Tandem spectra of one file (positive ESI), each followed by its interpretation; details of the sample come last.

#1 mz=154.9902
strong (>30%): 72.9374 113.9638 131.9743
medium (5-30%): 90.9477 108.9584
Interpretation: Likely inorganic or metal-containing ion. Confidence 0.80. Eluted at 3.6 min.

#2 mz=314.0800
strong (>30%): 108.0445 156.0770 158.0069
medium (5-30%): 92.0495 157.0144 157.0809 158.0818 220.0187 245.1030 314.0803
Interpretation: Unassigned. Eluted at 3.6 min.

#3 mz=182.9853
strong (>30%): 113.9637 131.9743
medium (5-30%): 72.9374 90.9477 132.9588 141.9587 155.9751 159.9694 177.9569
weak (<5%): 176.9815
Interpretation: Likely inorganic or metal-containing ion. Confidence 0.80. Eluted at 2.9 min.

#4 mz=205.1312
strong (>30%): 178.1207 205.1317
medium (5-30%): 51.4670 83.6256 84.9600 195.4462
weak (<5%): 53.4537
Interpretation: The ion is C10H18N2NaO+. This scan alone may not settle the call. Confidence 0.93. Eluted at 3.3 min.
Fragment ions: 178.1207 = C9H17NNaO+ | 205.1317 = C10H18N2NaO+ precursor

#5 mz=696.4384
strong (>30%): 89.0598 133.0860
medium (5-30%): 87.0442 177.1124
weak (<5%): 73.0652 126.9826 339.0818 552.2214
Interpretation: Likely HO-PEG15-OH, OCCOCCOCCOCCOCCOCCOCCOCCOCCOCCOCCOCCOCCOCCOCCO (C30H62O16, [M+NH4]+). Class: Organooxygen compounds. Confidence 0.88. Eluted at 3.1 min.
Structure candidates for C30H62O16 [M+NH4]+, most likely first: HO-PEG15-OH, OCCOCCOCCOCCOCCOCCOCCOCCOCCOCCOCCOCCOCCOCCOCCO: 0.88 | not listed: 0.12
Fragment ions: 87.0442 = C4H7O2+ | 89.0598 = C4H9O2+ (piece *CCOCCO) | 133.0860 = C6H13O3+ (piece *CCOCCOCCO) | 177.1124 = C8H17O4+ (piece *CCOCCOCCOCCO)

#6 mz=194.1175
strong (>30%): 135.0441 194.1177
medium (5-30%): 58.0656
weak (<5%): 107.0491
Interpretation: [M]+ of C11H16NO2; best candidate, uncertain: (4-carboxyphenyl)methyl-trimethylazanium, C[N+](C)(C)Cc1ccc(C(=O)O)cc1. Confidence 0.58. Eluted at 4.1 min.
Structure candidates for C11H16NO2 [M]+, most likely first: (4-carboxyphenyl)methyl-trimethylazanium, C[N+](C)(C)Cc1ccc(C(=O)O)cc1: 0.58 | (3-carboxyphenyl)methyl-trimethylazanium, C[N+](C)(C)Cc1cccc(C(=O)O)c1: 0.06 | not listed: 0.36
Fragment ions: 58.0656 = C3H8N+ | 107.0491 = C7H7O+ | 135.0441 = C8H7O2+ | 194.1177 = C11H16NO2+ precursor

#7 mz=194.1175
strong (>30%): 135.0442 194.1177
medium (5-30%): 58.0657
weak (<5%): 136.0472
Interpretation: [M]+ of C11H16NO2; best candidate, uncertain: (4-carboxyphenyl)methyl-trimethylazanium, C[N+](C)(C)Cc1ccc(C(=O)O)cc1. Confidence 0.58. Eluted at 3.6 min.
Structure candidates for C11H16NO2 [M]+, most likely first: (4-carboxyphenyl)methyl-trimethylazanium, C[N+](C)(C)Cc1ccc(C(=O)O)cc1: 0.58 | (3-carboxyphenyl)methyl-trimethylazanium, C[N+](C)(C)Cc1cccc(C(=O)O)c1: 0.06 | not listed: 0.36
Fragment ions: 58.0657 = C3H8N+ | 135.0442 = C8H7O2+ | 194.1177 = C11H16NO2+ precursor

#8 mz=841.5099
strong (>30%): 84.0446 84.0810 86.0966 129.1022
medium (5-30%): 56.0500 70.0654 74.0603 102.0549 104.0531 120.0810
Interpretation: No confident match or formula. Eluted at 4.2 min.

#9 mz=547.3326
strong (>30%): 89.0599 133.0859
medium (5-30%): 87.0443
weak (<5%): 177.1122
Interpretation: [M+H]+ of C24H50O13; best candidate, uncertain: dodecaethylene glycol, OCCOCCOCCOCCOCCOCCOCCOCCOCCOCCOCCOCCO. Class: Organooxygen compounds. Confidence 0.62. Eluted at 2.9 min.
Structure candidates for C24H50O13 [M+H]+, most likely first: dodecaethylene glycol, OCCOCCOCCOCCOCCOCCOCCOCCOCCOCCOCCOCCO: 0.62 | not listed: 0.38
Fragment ions: 87.0443 = C4H7O2+ | 89.0599 = C4H9O2+ | 133.0859 = C6H13O3+ | 177.1122 = C8H17O4+

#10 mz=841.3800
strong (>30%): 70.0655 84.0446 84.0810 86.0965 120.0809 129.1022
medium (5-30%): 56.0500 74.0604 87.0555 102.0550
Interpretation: No annotation. Eluted at 4.2 min.

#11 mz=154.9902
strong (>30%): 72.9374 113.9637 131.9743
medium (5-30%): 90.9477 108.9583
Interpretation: Likely inorganic or metal-containing ion. Confidence 0.80. Eluted at 3.1 min.

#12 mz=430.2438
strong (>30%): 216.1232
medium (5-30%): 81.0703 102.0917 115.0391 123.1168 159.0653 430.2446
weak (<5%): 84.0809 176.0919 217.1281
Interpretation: Likely COC(=O)CCC(=O)OCCN1C(C)(C)CC(OC(=O)CCC(=O)OC)CC1(C)C (C21H35NO8, [M+H]+). Class: Carboxylic acids and derivatives. Confidence 0.78. Eluted at 3.0 min.
Structure candidates for C21H35NO8 [M+H]+, most likely first: COC(=O)CCC(=O)OCCN1C(C)(C)CC(OC(=O)CCC(=O)OC)CC1(C)C: 0.78 | not listed: 0.22
Fragment ions: 81.0703 = C6H9+ | 84.0809 = C5H10N+ tetrahydropyridinium (piperidine type) | 102.0917 = C5H12NO+ | 115.0391 = C5H7O3+ (piece *C(=O)CCC(=O)OC) | 123.1168 = C9H15+ | 159.0653 = C7H11O4+ (piece *CCOC(=O)CCC(=O)OC) | 216.1232 = C10H18NO4+ | 430.2446 = C21H36NO8+ precursor

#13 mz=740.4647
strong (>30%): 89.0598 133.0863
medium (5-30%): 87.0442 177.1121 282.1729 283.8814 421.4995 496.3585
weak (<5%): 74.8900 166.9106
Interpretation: Likely HO-PEG16-OH, OCCOCCOCCOCCOCCOCCOCCOCCOCCOCCOCCOCCOCCOCCOCCOCCO (C32H66O17, [M+NH4]+). Class: Organooxygen compounds. Confidence 0.82. Eluted at 3.2 min.
Structure candidates for C32H66O17 [M+NH4]+, most likely first: HO-PEG16-OH, OCCOCCOCCOCCOCCOCCOCCOCCOCCOCCOCCOCCOCCOCCOCCOCCO: 0.82 | not listed: 0.18
Fragment ions: 87.0442 = C4H7O2+ | 89.0598 = C4H9O2+ (piece *CCOCCO) | 133.0863 = C6H13O3+ (piece *CCOCCOCCO) | 177.1121 = C8H17O4+ (piece *CCOCCOCCOCCO)

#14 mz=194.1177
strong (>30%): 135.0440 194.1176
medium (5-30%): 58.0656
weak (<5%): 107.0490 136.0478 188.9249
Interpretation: [M]+ of C11H16NO2; best candidate, uncertain: (4-carboxyphenyl)methyl-trimethylazanium, C[N+](C)(C)Cc1ccc(C(=O)O)cc1. Confidence 0.58. Eluted at 3.1 min.
Structure candidates for C11H16NO2 [M]+, most likely first: (4-carboxyphenyl)methyl-trimethylazanium, C[N+](C)(C)Cc1ccc(C(=O)O)cc1: 0.58 | (3-carboxyphenyl)methyl-trimethylazanium, C[N+](C)(C)Cc1cccc(C(=O)O)c1: 0.06 | not listed: 0.36
Fragment ions: 58.0656 = C3H8N+ | 107.0490 = C7H7O+ | 135.0440 = C8H7O2+ | 194.1176 = C11H16NO2+ precursor

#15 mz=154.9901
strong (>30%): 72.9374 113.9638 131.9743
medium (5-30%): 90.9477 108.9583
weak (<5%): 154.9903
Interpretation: Likely inorganic or metal-containing ion. Confidence 0.80. Eluted at 4.1 min.

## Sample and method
Acquired on: Q Exactive
Study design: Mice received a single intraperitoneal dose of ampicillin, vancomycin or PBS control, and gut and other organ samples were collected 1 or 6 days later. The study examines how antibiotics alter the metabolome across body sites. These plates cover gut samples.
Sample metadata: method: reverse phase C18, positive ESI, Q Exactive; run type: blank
Dataset: ABX 3D Mouse Plates 1-16
Keywords: 3DMouse
